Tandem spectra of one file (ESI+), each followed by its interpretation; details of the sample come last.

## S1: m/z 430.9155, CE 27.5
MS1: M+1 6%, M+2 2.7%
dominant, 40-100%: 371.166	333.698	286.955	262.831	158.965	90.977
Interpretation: Likely inorganic or metal-containing ion. (p = 0.65). RT = 25.2 min

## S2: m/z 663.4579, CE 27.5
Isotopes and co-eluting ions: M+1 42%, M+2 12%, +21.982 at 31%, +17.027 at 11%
dominant, 40-100%: 551.334 [C34H48O4P+]	495.268 [C30H40O4P+]
intermediate, 10-40%: 439.205 [C26H32O4P+]	427.696	220.989	91.954
minor, 0-10%: 114.067	113.140	89.093	55.029	50.046
Interpretation: [M+H]+ of C42H63O4P; probably Tris(2,4-di-tert-butylphenyl)phosphate, CC(C)(C)c1ccc(OP(=O)(Oc2ccc(C(C)(C)C)cc2C(C)(C)C)Oc2ccc(C(C)(C)C)cc2C(C)(C)C)c(C(C)(C)C)c1 or a near isomer. (p = 0.84). RT = 25.0 min.
Candidates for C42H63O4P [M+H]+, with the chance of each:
Tris(2,4-di-tert-butylphenyl)phosphate, CC(C)(C)c1ccc(OP(=O)(Oc2ccc(C(C)(C)C)cc2C(C)(C)C)Oc2ccc(C(C)(C)C)cc2C(C)(C)C)c(C(C)(C)C)c1, p=0.37
tris(3,5-ditert-butylphenyl) phosphate, CC(C)(C)c1cc(OP(=O)(Oc2cc(C(C)(C)C)cc(C(C)(C)C)c2)Oc2cc(C(C)(C)C)cc(C(C)(C)C)c2)cc(C(C)(C)C)c1, p=0.04
other, p=0.59

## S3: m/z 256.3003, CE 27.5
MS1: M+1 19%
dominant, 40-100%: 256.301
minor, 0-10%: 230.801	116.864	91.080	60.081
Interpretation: The ion is C17H38N+. RT = 25.7 min

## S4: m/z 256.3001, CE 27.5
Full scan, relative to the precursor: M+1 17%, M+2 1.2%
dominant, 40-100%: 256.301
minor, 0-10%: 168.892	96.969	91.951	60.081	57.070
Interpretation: [M]+ of C17H38N; a weak lead is Trimethyltetradecylammonium, CCCCCCCCCCCCCC[N+](C)(C)C or something close to it. RT = 27.2 min

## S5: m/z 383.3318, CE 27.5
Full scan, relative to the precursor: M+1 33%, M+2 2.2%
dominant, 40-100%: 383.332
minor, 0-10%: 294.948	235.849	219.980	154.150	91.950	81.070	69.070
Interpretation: The ion is C27H43O+. This scan alone may not settle the call. RT = 24.7 min

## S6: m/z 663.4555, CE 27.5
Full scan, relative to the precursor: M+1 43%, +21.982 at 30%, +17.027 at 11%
dominant, 40-100%: 551.331 [C34H48O4P+]	495.270 [C30H40O4P+]
intermediate, 10-40%: 607.400	439.205 [C26H32O4P+]	91.953
minor, 0-10%: 490.052	66.077	55.029
Interpretation: [M+H]+ of C42H63O4P; probably Tris(2,4-di-tert-butylphenyl)phosphate, CC(C)(C)c1ccc(OP(=O)(Oc2ccc(C(C)(C)C)cc2C(C)(C)C)Oc2ccc(C(C)(C)C)cc2C(C)(C)C)c(C(C)(C)C)c1 or a near isomer. Class: Organic phosphoric acids and derivatives. (p = 0.73). RT = 26.2 min.
Candidates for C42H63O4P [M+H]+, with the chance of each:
Tris(2,4-di-tert-butylphenyl)phosphate, CC(C)(C)c1ccc(OP(=O)(Oc2ccc(C(C)(C)C)cc2C(C)(C)C)Oc2ccc(C(C)(C)C)cc2C(C)(C)C)c(C(C)(C)C)c1, p=0.39
tris(3,5-ditert-butylphenyl) phosphate, CC(C)(C)c1cc(OP(=O)(Oc2cc(C(C)(C)C)cc(C(C)(C)C)c2)Oc2cc(C(C)(C)C)cc(C(C)(C)C)c2)cc(C(C)(C)C)c1, p=0.04
other, p=0.57

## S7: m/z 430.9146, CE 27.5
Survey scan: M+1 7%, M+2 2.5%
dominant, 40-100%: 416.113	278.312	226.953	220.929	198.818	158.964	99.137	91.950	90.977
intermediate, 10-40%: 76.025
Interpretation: Likely inorganic or metal-containing ion. (p = 0.80). RT = 26.2 min

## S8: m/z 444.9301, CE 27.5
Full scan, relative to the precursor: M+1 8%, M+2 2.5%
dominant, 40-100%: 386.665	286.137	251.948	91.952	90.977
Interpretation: Likely inorganic or metal-containing ion. (p = 0.65). RT = 27.4 min

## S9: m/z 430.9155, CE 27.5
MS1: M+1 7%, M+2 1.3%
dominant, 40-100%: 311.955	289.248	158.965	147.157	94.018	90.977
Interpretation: Reads as salt cluster ion (C6O6F9Na4+). This scan alone may not settle the call. (p = 0.92). RT = 24.9 min

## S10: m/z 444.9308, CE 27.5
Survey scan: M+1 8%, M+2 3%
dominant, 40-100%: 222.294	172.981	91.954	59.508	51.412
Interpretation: Likely inorganic or metal-containing ion. (p = 0.80). RT = 24.7 min

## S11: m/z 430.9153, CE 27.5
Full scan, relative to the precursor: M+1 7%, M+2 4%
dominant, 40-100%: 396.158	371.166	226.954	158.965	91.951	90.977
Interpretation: Likely inorganic or metal-containing ion. (p = 0.80). RT = 24.5 min

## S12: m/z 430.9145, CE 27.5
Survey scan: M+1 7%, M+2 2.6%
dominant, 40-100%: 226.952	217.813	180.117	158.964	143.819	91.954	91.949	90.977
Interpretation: Likely inorganic or metal-containing ion. (p = 0.80). RT = 26.9 min

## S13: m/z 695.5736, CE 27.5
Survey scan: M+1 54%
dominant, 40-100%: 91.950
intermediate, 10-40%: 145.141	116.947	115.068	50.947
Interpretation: Likely inorganic or metal-containing ion. (p = 0.65). RT = 26.4 min

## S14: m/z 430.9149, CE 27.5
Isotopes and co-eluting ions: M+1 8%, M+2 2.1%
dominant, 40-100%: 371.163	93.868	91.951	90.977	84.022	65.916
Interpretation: Likely inorganic or metal-containing ion. (p = 0.80). RT = 25.6 min

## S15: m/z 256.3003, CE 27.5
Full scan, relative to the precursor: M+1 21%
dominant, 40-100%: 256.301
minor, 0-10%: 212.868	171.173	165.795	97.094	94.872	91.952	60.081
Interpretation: Ion formula probably C17H38N+. RT = 26.4 min

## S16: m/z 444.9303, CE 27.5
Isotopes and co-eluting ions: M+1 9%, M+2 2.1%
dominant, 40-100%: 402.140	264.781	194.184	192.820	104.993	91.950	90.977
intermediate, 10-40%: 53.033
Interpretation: Likely inorganic or metal-containing ion. This scan alone may not settle the call. (p = 0.78). RT = 26.3 min

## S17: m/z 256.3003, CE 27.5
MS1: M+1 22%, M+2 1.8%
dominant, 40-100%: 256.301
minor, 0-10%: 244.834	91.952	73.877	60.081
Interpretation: The ion is C17H38N+. RT = 26.1 min

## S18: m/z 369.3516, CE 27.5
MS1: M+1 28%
dominant, 40-100%: 369.351 [precursor]
intermediate, 10-40%: 161.134 [C12H17+]	147.118 [C11H15+]	109.102 [C8H13+]	91.953	66.041
Interpretation: The ion is C27H45+. This scan alone may not settle the call. (p = 0.97). RT = 26.4 min.
Candidates, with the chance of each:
Cholesterol, CC(C)CCCC(C)C1CCC2C3CC=C4CC(O)CCC4(C)C3CCC12C as [M+H-H2O]+, p=0.24
CC(C)CCCC(C)C1CCC2C3CCC4CC(O)CC(O)C4(C)C3CCC12C as [M+H-2H2O]+, p=0.07
5-beta-cholestan-3-beta,6-beta-diol, CC(C)CCCC(C)C1CCC2C3CC(O)C4CC(O)CCC4(C)C3CCC12C as [M+H-2H2O]+, p=0.06
5alpha-Hydroxycholesterol, CC(C)CCCC(C)C1CCC2C3CCC4(O)CC(O)CCC4(C)C3CCC12C as [M+H-2H2O]+, p=0.05
CC(C)CCCC(C)C1CCC2C3CC(O)C45CC4CCC5(C)C3CCC12C as [M+H-H2O]+, p=0.04
other, p=0.54

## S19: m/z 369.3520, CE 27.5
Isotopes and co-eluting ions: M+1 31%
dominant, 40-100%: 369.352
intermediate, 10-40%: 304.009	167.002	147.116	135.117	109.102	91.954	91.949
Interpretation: The ion is C27H45+. This scan alone may not settle the call. RT = 26.0 min

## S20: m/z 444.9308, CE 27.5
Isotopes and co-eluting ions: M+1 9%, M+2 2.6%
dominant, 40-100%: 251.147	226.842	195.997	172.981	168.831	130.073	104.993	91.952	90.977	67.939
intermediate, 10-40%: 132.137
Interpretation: Likely inorganic or metal-containing ion. This scan alone may not settle the call. (p = 0.78). RT = 25.5 min

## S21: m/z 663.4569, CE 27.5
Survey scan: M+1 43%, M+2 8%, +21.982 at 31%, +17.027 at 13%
dominant, 40-100%: 551.332 [C34H48O4P+]	495.269 [C30H40O4P+]
intermediate, 10-40%: 439.204 [C26H32O4P+]	414.854	317.102	152.043	123.082 [C8H11O+]	110.921	91.951
Interpretation: [M+H]+ of C42H63O4P; probably Tris(2,4-di-tert-butylphenyl)phosphate, CC(C)(C)c1ccc(OP(=O)(Oc2ccc(C(C)(C)C)cc2C(C)(C)C)Oc2ccc(C(C)(C)C)cc2C(C)(C)C)c(C(C)(C)C)c1 or a near isomer. (p = 0.85). RT = 26.7 min.
Candidates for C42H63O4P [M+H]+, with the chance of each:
Tris(2,4-di-tert-butylphenyl)phosphate, CC(C)(C)c1ccc(OP(=O)(Oc2ccc(C(C)(C)C)cc2C(C)(C)C)Oc2ccc(C(C)(C)C)cc2C(C)(C)C)c(C(C)(C)C)c1, p=0.37
tris(3,5-ditert-butylphenyl) phosphate, CC(C)(C)c1cc(OP(=O)(Oc2cc(C(C)(C)C)cc(C(C)(C)C)c2)Oc2cc(C(C)(C)C)cc(C(C)(C)C)c2)cc(C(C)(C)C)c1, p=0.04
other, p=0.59

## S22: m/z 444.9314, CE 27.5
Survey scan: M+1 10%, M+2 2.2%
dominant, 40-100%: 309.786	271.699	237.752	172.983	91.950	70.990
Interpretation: Likely inorganic or metal-containing ion. (p = 0.65). RT = 25.1 min

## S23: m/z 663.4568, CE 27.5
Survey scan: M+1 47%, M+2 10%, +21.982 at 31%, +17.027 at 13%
dominant, 40-100%: 551.330 [C34H48O4P+]	495.268 [C30H40O4P+]
intermediate, 10-40%: 439.207 [C26H32O4P+]	249.108	91.953
minor, 0-10%: 289.071	162.127	138.994	59.911
Interpretation: [M+H]+ of C42H63O4P; probably Tris(2,4-di-tert-butylphenyl)phosphate, CC(C)(C)c1ccc(OP(=O)(Oc2ccc(C(C)(C)C)cc2C(C)(C)C)Oc2ccc(C(C)(C)C)cc2C(C)(C)C)c(C(C)(C)C)c1 or a near isomer. (p = 0.85). RT = 27.1 min.
Candidates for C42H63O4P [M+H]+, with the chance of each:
Tris(2,4-di-tert-butylphenyl)phosphate, CC(C)(C)c1ccc(OP(=O)(Oc2ccc(C(C)(C)C)cc2C(C)(C)C)Oc2ccc(C(C)(C)C)cc2C(C)(C)C)c(C(C)(C)C)c1, p=0.37
tris(3,5-ditert-butylphenyl) phosphate, CC(C)(C)c1cc(OP(=O)(Oc2cc(C(C)(C)C)cc(C(C)(C)C)c2)Oc2cc(C(C)(C)C)cc(C(C)(C)C)c2)cc(C(C)(C)C)c1, p=0.04
other, p=0.59

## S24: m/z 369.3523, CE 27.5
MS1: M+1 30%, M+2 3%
dominant, 40-100%: 369.353 [precursor]
intermediate, 10-40%: 192.115	147.118 [C11H15+]	135.118 [C10H15+]	109.102 [C8H13+]	95.087 [C7H11+]	91.953
Interpretation: The ion is C27H45+. This scan alone may not settle the call. (p = 0.92). RT = 25.6 min

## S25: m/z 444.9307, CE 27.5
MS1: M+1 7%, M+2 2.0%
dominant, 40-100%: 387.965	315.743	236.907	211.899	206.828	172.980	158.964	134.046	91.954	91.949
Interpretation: Likely inorganic or metal-containing ion. (p = 0.65). RT = 25.9 min

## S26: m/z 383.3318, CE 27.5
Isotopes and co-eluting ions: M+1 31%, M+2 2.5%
dominant, 40-100%: 383.332 [precursor]
minor, 0-10%: 280.707	261.763	247.242 [C18H31+]	157.102 [C12H13+]	137.133 [C10H17+]	91.952	84.044	81.070 [C6H9+]
Interpretation: The ion is C27H43O+. Class: Steroids and steroid derivatives. This scan alone may not settle the call. (p = 0.94). RT = 25.3 min.
Candidates, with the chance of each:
7-Oxocholesterol, CC(C)CCCC(C)C1CCC2C3C(=O)C=C4CC(O)CCC4(C)C3CCC12C as [M+H-H2O]+, p=0.29
CC(C)CCCC(C)C1CCC2C3=CC=C4CC(O)CCC4(C)C3=CCC21C as [M+H]+, p=0.05
20,22-dihydroxycholesterol, CC(C)CCC(O)C(C)(O)C1CCC2C3CC=C4CC(O)CCC4(C)C3CCC21C as [M+H-2H2O]+, p=0.04
other, p=0.62

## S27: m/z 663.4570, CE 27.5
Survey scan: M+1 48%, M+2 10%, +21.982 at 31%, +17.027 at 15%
dominant, 40-100%: 495.266 [C30H40O4P+]
intermediate, 10-40%: 551.329 [C34H48O4P+]	439.205 [C26H32O4P+]	91.953	91.948
minor, 0-10%: 274.325	180.117
Interpretation: [M+H]+ of C42H63O4P; probably Tris(2,4-di-tert-butylphenyl)phosphate, CC(C)(C)c1ccc(OP(=O)(Oc2ccc(C(C)(C)C)cc2C(C)(C)C)Oc2ccc(C(C)(C)C)cc2C(C)(C)C)c(C(C)(C)C)c1 or a near isomer. (p = 0.85). RT = 25.6 min.
Candidates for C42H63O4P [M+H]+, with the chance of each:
Tris(2,4-di-tert-butylphenyl)phosphate, CC(C)(C)c1ccc(OP(=O)(Oc2ccc(C(C)(C)C)cc2C(C)(C)C)Oc2ccc(C(C)(C)C)cc2C(C)(C)C)c(C(C)(C)C)c1, p=0.38
tris(3,5-ditert-butylphenyl) phosphate, CC(C)(C)c1cc(OP(=O)(Oc2cc(C(C)(C)C)cc(C(C)(C)C)c2)Oc2cc(C(C)(C)C)cc(C(C)(C)C)c2)cc(C(C)(C)C)c1, p=0.04
other, p=0.58

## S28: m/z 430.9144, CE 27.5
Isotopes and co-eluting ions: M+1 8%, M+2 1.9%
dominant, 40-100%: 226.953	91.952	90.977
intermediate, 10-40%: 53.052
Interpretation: Likely inorganic or metal-containing ion. (p = 0.65). RT = 27.3 min

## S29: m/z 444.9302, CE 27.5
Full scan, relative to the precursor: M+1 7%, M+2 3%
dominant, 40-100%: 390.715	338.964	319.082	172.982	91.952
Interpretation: Likely inorganic or metal-containing ion. (p = 0.65). RT = 27.0 min

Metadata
Mass spectrometer: Thermo Q Exactive Orbitrap
Study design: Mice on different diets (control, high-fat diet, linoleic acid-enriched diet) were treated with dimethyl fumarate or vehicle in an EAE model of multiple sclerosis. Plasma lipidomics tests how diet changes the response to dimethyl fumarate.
Run type: pooled QC
Sample: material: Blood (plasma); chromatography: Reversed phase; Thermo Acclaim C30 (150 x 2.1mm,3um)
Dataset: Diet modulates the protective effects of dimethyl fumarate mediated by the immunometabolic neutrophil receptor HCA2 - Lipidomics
